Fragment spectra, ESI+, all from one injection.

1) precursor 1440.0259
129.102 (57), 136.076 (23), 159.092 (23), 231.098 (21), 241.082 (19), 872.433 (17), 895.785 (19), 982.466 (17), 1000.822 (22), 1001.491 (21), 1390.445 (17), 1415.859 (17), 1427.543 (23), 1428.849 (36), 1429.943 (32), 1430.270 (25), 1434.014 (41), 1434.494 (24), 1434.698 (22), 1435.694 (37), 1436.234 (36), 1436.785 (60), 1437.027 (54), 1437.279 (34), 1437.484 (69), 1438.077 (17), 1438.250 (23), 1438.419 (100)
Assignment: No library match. No formula scored well. Small ions: 159.092 C10H11N2+, 136.076 C8H10NO+, 129.102 C6H13N2O+. Often a marker: 159.092 (tryptophan immonium), 136.076 (tyrosine immonium); isomers are possible. Retention 7.9 min.

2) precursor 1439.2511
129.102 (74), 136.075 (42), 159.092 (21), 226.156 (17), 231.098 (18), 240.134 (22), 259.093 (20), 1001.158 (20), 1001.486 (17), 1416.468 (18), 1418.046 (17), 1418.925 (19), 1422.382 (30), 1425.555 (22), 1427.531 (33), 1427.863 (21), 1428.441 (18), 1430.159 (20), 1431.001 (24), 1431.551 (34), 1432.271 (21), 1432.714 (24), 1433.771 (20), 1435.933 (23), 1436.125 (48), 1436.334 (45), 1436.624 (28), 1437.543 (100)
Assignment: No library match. No formula scored well. Small ions: 159.092 C10H11N2+, 136.075 C8H10NO+, 129.102 C6H13N2O+. Often a marker: 159.092 (tryptophan immonium), 136.075 (tyrosine immonium); isomers are possible. Retention 7.9 min.

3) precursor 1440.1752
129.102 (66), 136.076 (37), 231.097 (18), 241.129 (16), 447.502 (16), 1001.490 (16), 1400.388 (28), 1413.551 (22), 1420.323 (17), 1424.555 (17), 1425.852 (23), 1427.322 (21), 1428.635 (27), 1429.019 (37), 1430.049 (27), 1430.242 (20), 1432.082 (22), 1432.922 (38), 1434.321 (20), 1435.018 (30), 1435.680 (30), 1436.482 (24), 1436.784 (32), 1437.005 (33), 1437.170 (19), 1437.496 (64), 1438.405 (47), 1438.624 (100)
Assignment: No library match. No formula scored well. Small ions: 136.076 C8H10NO+, 129.102 C6H13N2O+. Often a marker: 136.076 (tyrosine immonium); isomers are possible. Retention 7.9 min.

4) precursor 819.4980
120.081 (74, C8H10N+), 173.128 (23, C8H17N2O2+), 201.123 (30, C9H17N2O3+), 213.160 (29, C11H21N2O2+), 233.165 (48, C14H21N2O+), 261.160 (40, C15H21N2O2+), 300.192 (45, C14H26N3O4+), 330.181 (100, C18H24N3O3+), 344.182 (41), 348.192 (67, C18H26N3O4+), 395.265 (35), 443.264 (37), 447.261 (26), 461.275 (31), 473.276 (23, C25H37N4O5+), 508.349 (30), 532.349 (30), 542.333 (39), 560.344 (96, C29H46N5O6+), 579.387 (29), 613.369 (22), 631.382 (37), 655.416 (33), 673.428 (82, C35H57N6O7+), 710.425 (22), 726.454 (34, C38H60N7O7+ (loss of C2H7NO3)), 744.465 (100, C38H62N7O8+ (loss of C2H5NO2)), 819.494 (67, C40H67N8O10+ (precursor))
Assignment: [M+H]+ of C40H66N8O10; a weak lead is CC(C)CC(N)C(=O)NC(Cc1ccccc1)C(=O)NC(CO)C(=O)NC(CC(C)C)C(=O)NC(C(=O)NC(CC(C)C)C(=O)NC(C)C(=O)NCC(=O)O)C(C)C or something close to it. Retention 8.1 min.
Possible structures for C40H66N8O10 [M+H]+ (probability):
CC(C)CC(N)C(=O)NC(Cc1ccccc1)C(=O)NC(CO)C(=O)NC(CC(C)C)C(=O)NC(C(=O)NC(CC(C)C)C(=O)NC(C)C(=O)NCC(=O)O)C(C)C: 32%
none of these: 68%

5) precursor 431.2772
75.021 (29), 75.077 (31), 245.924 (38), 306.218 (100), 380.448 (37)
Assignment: Best ion formula, uncertain: C24H40NaO5+. This ion alone may not settle the call. Retention 8.0 min.

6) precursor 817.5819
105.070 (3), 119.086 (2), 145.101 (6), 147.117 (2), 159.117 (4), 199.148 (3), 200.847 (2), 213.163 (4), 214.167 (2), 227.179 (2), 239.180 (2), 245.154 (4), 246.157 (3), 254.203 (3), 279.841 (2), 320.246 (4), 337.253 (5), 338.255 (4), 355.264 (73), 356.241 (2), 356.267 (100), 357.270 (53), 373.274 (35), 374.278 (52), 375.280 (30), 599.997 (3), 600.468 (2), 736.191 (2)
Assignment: Composition C48H81O10+; not identified further. Some main peaks are unassigned, so the spectrum may be mixed. Retention 8.0 min.

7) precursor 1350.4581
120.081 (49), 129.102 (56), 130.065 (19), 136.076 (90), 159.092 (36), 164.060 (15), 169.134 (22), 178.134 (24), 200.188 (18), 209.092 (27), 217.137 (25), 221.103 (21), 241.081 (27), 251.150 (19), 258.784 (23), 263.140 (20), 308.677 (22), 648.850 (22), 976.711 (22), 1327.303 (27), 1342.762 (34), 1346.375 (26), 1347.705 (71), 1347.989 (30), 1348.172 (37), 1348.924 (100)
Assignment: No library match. No formula scored well. Small ions: 169.134 C9H17N2O+, 159.092 C10H11N2+, 136.076 C8H10NO+, 130.065 C9H8N+, 129.102 C6H13N2O+, 120.081 C8H10N+. Often a marker: 159.092 (tryptophan immonium), 136.076 (tyrosine immonium), 130.065 (indole methylene); isomers are possible. Retention 7.9 min.

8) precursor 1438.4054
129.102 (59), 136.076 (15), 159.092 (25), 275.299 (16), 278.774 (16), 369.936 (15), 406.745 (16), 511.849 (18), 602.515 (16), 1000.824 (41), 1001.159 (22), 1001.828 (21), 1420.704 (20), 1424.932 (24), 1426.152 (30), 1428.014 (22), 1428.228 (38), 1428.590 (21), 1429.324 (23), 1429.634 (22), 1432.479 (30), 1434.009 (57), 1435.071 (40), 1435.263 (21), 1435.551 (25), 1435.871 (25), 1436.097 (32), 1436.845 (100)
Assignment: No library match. No formula scored well. Small ions: 159.092 C10H11N2+, 136.076 C8H10NO+, 129.102 C6H13N2O+. Often a marker: 159.092 (tryptophan immonium), 136.076 (tyrosine immonium); isomers are possible. Retention 7.9 min.

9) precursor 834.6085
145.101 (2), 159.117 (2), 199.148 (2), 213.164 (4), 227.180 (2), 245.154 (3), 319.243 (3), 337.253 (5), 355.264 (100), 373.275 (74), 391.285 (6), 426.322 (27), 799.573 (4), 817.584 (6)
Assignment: Composition C48H84NO10+; not identified further. Retention 8.0 min.

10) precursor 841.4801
215.175 (1, C11H23N2O2+), 369.882 (1), 494.299 (2, C27H41N3NaO4+), 738.454 (5, C39H60N7O7+), 743.322 (1), 784.458 (3), 823.471 (4), 841.481 (100, C40H66N8NaO10+ (precursor))
Assignment: [M+Na]+ of C40H66N8O10; a weak lead is CC(C)CC(N)C(=O)NC(Cc1ccccc1)C(=O)NC(CO)C(=O)NC(CC(C)C)C(=O)NC(C(=O)NC(CC(C)C)C(=O)NC(C)C(=O)NCC(=O)O)C(C)C or something close to it. This ion alone may not settle the call. Retention 8.1 min.

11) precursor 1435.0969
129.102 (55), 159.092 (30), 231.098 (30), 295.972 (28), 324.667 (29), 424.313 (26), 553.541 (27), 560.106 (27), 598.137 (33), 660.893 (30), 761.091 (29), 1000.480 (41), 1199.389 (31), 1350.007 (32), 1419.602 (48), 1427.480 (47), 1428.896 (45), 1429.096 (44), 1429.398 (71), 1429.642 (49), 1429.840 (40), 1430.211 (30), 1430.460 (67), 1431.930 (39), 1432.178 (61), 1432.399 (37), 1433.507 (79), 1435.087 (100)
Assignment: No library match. No formula scored well. Small ions: 159.092 C10H11N2+, 129.102 C6H13N2O+. Often a marker: 159.092 (tryptophan immonium); isomers are possible. Retention 7.9 min.

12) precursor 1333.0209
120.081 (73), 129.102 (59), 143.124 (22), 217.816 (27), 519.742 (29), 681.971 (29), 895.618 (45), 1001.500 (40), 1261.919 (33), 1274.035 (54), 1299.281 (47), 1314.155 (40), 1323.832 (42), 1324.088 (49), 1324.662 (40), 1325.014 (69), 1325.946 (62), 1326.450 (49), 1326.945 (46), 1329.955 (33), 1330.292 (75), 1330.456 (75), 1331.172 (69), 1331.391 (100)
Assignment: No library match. No formula scored well. Small ions: 129.102 C6H13N2O+, 120.081 C8H10N+. Often a marker: 120.081 (phenylalanine immonium); isomers are possible. Retention 8.1 min.

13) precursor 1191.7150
120.081 (10, C8H10N+), 147.076 (3, C5H11N2O3+), 167.118 (3, C9H15N2O+), 195.113 (3, C10H15N2O2+), 217.133 (9, C13H17N2O+), 219.150 (3, C13H19N2O+), 244.129 (32), 245.128 (8, C14H17N2O2+), 342.182 (14, C19H24N3O3+), 344.197 (4, C19H26N3O3+), 413.256 (16), 440.251 (13, C21H30N9O2+), 441.250 (27), 526.341 (9), 540.318 (6), 553.337 (5), 554.335 (36), 625.407 (4), 639.388 (5), 651.329 (3), 651.389 (8), 653.404 (11), 722.460 (8), 750.457 (14), 752.471 (31), 948.594 (44), 993.580 (49, C54H81N4O13+), 1191.717 (100, C60H95N12O13+ (precursor))
Assignment: Likely formula C60H94N12O13 ([M+H]+, ion C60H95N12O13+). Retention 7.9 min.

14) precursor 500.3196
81.070 (1), 93.070 (1), 95.086 (1), 105.070 (1), 107.086 (1), 121.101 (2), 126.037 (1), 133.102 (1), 140.053 (9, C7H10NS+), 145.101 (1), 147.117 (2), 152.053 (2, C8H10NS+), 156.084 (1), 159.117 (1), 161.132 (1), 186.058 (8, C8H12NO2S+), 187.148 (1), 198.058 (5, C9H12NO2S+), 200.074 (3, C9H14NO2S+), 228.106 (1), 253.194 (1), 295.242 (2, C22H31+), 361.289 (2, C27H37+), 482.268 (1), 482.309 (44, C30H44NO2S+ (loss of H2O)), 500.320 (100, C30H46NO3S+ (precursor))
Assignment: Best ion formula, uncertain: C30H46NO3S+. This ion alone may not settle the call. Retention 8.1 min.

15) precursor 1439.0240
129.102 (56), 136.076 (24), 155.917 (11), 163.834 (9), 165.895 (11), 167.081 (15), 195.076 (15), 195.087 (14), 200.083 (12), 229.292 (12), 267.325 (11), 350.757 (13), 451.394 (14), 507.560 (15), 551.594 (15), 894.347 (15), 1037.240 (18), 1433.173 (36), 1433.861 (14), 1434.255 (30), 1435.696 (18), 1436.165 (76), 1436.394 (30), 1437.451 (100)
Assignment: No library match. No formula scored well. Small ions: 167.081 C8H11N2O2+, 136.076 C8H10NO+, 129.102 C6H13N2O+. Often a marker: 136.076 (tyrosine immonium); isomers are possible. Retention 8.1 min.

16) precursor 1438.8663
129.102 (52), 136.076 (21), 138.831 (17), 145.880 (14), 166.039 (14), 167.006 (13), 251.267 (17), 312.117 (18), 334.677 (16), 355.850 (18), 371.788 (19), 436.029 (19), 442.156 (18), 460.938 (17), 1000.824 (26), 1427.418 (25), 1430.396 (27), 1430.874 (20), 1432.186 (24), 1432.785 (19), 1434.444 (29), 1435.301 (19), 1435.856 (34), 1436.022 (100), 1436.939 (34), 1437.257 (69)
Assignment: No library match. No formula scored well. Small ions: 136.076 C8H10NO+, 129.102 C6H13N2O+. Often a marker: 136.076 (tyrosine immonium); isomers are possible. Retention 8.1 min.

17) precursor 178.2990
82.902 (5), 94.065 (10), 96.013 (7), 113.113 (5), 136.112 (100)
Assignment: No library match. No formula scored well. Retention 8.0 min.

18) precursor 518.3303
81.070 (2), 100.992 (2), 116.992 (2), 140.053 (9, C7H10NS+), 145.831 (2), 147.117 (3, C11H15+), 152.053 (3, C8H10NS+), 156.084 (3, C8H14NS+), 186.058 (10, C8H12NO2S+), 187.164 (2), 198.058 (6, C9H12NO2S+), 200.074 (3, C9H14NO2S+), 239.086 (2), 272.044 (2), 482.310 (19, C30H44NO2S+ (loss of 2 H2O)), 500.279 (4), 500.320 (64, C30H46NO3S+ (loss of H2O)), 500.360 (4), 518.331 (100, C30H48NO4S+ (precursor))
Assignment: Likely formula C30H47NO4S ([M+H]+, ion C30H48NO4S+). Retention 8.1 min.

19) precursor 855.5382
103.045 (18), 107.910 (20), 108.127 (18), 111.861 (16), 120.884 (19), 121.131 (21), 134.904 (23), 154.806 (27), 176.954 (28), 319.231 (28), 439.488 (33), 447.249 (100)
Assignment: Composition C48H80KO10+; not identified further. This ion alone may not settle the call. Some main peaks are unassigned, so the spectrum may be mixed. Retention 8.0 min.

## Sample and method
Mass spectrometer: Orbitrap Fusion Lumos
Preparation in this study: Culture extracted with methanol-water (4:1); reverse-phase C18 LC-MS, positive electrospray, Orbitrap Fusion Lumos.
Sample: run type: pooled QC; method: C18 reverse phase, positive ESI, Orbitrap Fusion Lumos
Study: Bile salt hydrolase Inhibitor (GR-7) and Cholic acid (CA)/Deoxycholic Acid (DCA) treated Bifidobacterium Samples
